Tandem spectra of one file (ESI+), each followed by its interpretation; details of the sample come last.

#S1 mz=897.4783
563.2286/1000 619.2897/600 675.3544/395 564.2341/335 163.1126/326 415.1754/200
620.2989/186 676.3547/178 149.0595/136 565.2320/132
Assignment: Ion formula probably C53H69O12+. Confidence 0.57. Elutes at 9.4 min.
Peaks:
- 149.0595 C9H9O2+
- 163.1126 C11H15O+
- 415.1754 C23H27O7+
- 563.2286 C32H35O9+
- 619.2897 C36H43O9+
- 620.2989 C36H44O9+•
- 675.3544 C40H51O9+
Candidates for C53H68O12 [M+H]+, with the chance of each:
- CC(C)(C)c1cc(CCC(=O)OCC(COC(=O)CCc2ccc(O)cc2)(COC(=O)CCc2ccc(O)cc2)COC(=O)CCc2cc(C(C)(C)C)c(O)c(C(C)(C)C)c2)ccc1O (in silico) 0.14
- none of these 0.86

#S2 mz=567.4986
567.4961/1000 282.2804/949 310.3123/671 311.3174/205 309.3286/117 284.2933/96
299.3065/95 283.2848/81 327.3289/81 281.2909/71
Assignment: Ion formula probably C35H67O5+. Another ion of the same compound would help confirm this. Much of the strong signal is not assigned to this ion. Elutes at 9.7 min.

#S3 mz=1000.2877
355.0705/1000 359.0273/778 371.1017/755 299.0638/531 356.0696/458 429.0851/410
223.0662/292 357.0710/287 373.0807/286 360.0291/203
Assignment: Likely siloxane background ion. Confidence 0.95. Elutes at 10.1 min.

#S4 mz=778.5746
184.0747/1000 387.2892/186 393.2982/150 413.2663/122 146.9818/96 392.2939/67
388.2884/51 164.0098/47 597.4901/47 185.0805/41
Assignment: Ion formula probably C45H81NO7P+. Elutes at 8.1 min.

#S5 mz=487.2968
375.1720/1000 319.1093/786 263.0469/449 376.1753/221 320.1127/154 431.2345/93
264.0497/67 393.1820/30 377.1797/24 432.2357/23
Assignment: Tentatively CC(C)(C)c1cc2c(c(C(C)(C)C)c1)OP(=O)(O)Oc1c(cc(C(C)(C)C)cc1C(C)(C)C)C2 (C29H43O4P, [M+H]+). Likely class: Organic phosphoric acids and derivatives. Confidence 0.53. Elutes at 6.8 min.
Peaks:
- 263.0469 C13H12O4P+
- 319.1093 C17H20O4P+
- 375.1720 C21H28O4P+
- 431.2345 C25H36O4P+ (loss of C4H8)
Candidates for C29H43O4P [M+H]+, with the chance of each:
- CC(C)(C)c1cc2c(c(C(C)(C)C)c1)OP(=O)(O)Oc1c(cc(C(C)(C)C)cc1C(C)(C)C)C2 0.53
- CC(C)(C)c1ccc2c(C(C)(C)C)c1Cc1c(C(C)(C)C)ccc(c1C(C)(C)C)OP(=O)(O)O2 0.04
- COP1(=O)Oc2c(cc(C(C)(C)C)cc2C(C)(C)C)-c2cc(C(C)(C)C)cc(C(C)(C)C)c2O1 0.04
- CC(C)(C)c1cc2c(c(C(C)(C)C)c1)Cc1c(cc(C(C)(C)C)cc1C(C)(C)C)OP(=O)(O)O2 0.04
- none of these 0.35

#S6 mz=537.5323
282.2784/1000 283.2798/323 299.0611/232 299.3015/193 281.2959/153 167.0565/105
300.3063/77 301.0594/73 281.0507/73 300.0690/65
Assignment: Tentatively N-[2-(hexadecanoylamino)ethyl]hexadecanamide, CCCCCCCCCCCCCCCC(=O)NCCNC(=O)CCCCCCCCCCCCCCC or a related isomer (C34H68N2O2, [M+H]+). A better scan would help confirm this. Confidence 0.52. Elutes at 9.2 min.
Peaks:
- 281.2959 C18H37N2+
- 282.2784 C18H36NO+
Candidates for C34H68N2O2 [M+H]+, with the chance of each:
- N-[2-(hexadecanoylamino)ethyl]hexadecanamide, CCCCCCCCCCCCCCCC(=O)NCCNC(=O)CCCCCCCCCCCCCCC 0.52
- none of these 0.48

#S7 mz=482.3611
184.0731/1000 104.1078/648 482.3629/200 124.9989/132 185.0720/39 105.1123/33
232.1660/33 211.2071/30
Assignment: Likely the lipid LPC O-16:0 (C24H52NO6P, [M+H]+). Confidence 0.88. Elutes at 6.0 min.
Peaks:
- 104.1078 C5H14NO+
- 124.9989 C2H6O4P+
- 184.0731 C5H15NO4P+
- 482.3629 C24H53NO6P+ (precursor)

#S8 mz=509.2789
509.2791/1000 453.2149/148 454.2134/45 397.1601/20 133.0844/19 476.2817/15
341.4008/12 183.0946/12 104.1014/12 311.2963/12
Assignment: Tentatively CC(C)(C)c1cc2c(c(C(C)(C)C)c1)OP(=O)(O)Oc1c(cc(C(C)(C)C)cc1C(C)(C)C)C2 (C29H43O4P, [M+Na]+). Another ion of the same compound would help confirm this. Confidence 0.52. Elutes at 6.8 min.
Peaks:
- 453.2149 C25H35NaO4P+ (loss of C4H8)
- 509.2791 C29H43NaO4P+ (precursor)

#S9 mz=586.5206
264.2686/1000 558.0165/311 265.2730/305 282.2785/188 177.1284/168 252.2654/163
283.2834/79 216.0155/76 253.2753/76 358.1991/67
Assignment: Likely formula C38H67NO3 ([M+H]+, ion C38H68NO3+). A better scan would help confirm this. Confidence 0.88. Elutes at 9.0 min.
Peaks:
- 177.1284 C12H17O+
- 264.2686 C18H34N+
- 282.2785 C18H36NO+

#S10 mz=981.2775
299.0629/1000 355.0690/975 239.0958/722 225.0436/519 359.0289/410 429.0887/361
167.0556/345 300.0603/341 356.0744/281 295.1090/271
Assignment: Likely siloxane background ion. Confidence 0.95. Elutes at 10.7 min.

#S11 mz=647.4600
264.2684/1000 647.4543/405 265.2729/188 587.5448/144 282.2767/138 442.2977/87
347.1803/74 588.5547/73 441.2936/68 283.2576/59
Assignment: Ion formula probably C42H64O3P+. A better scan would help confirm this. Much of the strong signal is not assigned to this ion. Elutes at 10.6 min.

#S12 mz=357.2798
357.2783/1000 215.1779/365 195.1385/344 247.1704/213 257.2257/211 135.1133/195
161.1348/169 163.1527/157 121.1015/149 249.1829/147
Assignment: Ion formula C24H37O2+; adduct and structure open. Elutes at 5.5 min.

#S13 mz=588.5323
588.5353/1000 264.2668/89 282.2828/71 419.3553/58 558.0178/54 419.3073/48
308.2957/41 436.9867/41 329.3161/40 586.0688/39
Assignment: Likely the lipid Cer 36:1;O2 (C36H71NO3, [M+Na]+). Elutes at 9.9 min.

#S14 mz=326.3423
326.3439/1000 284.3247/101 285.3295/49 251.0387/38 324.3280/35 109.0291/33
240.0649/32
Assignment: Ion formula probably C21H44NO+. A better scan would help confirm this. Elutes at 8.7 min.

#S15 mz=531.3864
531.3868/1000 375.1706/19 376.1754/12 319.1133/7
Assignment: Ion formula C27H56NaO8+; adduct and structure open. Another ion of the same compound would help confirm this. Elutes at 6.8 min.

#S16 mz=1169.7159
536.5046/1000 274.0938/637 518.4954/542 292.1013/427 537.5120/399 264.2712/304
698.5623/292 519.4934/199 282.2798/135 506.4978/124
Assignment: Ion formula probably C57H105N2O22+. A better scan would help confirm this. Elutes at 8.5 min.

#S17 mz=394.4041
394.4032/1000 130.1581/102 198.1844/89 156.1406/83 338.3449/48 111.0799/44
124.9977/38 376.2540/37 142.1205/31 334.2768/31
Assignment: Ion formula probably C26H52NO+. Elutes at 8.9 min.

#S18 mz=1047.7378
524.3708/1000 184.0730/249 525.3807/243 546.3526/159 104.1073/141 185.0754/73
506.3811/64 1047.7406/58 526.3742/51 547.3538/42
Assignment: Ion formula C52H109N2O14P2+; adduct and structure open. Much of the strong signal is not assigned to this ion. Elutes at 6.4 min.

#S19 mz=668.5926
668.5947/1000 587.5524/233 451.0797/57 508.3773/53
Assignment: Likely the lipid Cer 42:3;O2 (C42H79NO3, [M+Na]+). Another ion of the same compound would help confirm this. Confidence 0.89. Elutes at 10.6 min.

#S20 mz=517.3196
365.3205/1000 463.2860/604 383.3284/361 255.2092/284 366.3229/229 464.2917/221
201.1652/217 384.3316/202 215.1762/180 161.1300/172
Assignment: Ion formula C27H49O7S+; adduct and structure open. A better scan would help confirm this. Elutes at 5.3 min.

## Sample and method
Study organism: Chordata
Instrument: maXis
Sample: animal group: birds; health: no disease reported; method: C18 reverse phase, ESI positive, maXis Impact HD; extract: methanol (100%); material: feces (bile acid extract)
Project: TEST Bile Acids
Accession: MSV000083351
